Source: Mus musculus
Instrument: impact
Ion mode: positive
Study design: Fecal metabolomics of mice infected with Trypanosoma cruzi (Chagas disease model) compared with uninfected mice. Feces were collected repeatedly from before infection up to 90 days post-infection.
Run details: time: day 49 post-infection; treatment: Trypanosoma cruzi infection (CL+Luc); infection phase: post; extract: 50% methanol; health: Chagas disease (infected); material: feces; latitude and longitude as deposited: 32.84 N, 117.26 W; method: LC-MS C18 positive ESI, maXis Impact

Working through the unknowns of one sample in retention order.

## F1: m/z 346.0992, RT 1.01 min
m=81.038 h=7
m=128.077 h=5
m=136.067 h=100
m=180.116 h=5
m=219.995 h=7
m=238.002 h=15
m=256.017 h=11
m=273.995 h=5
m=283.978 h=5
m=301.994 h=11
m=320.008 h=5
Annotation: Formula: undetermined. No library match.

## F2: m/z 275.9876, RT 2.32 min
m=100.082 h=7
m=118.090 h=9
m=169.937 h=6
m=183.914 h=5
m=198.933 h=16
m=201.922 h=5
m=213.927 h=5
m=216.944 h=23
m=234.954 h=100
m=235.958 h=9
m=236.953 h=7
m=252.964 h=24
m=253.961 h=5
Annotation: Reads as inorganic or metal-containing ion.

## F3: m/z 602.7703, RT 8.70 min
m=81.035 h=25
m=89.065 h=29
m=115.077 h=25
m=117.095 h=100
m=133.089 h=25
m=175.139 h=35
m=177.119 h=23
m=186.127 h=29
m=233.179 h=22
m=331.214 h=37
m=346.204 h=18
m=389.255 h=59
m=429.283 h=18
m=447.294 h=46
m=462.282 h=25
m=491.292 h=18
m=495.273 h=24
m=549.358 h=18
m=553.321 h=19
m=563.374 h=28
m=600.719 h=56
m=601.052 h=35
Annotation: Formula: undetermined. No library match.

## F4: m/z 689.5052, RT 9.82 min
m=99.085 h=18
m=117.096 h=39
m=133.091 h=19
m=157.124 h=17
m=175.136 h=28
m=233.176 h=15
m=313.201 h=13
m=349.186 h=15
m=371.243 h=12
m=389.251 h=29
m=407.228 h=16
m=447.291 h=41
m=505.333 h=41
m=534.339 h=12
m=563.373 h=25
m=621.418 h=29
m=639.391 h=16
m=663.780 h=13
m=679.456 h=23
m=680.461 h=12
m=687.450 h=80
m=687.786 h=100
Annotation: Formula: undetermined. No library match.
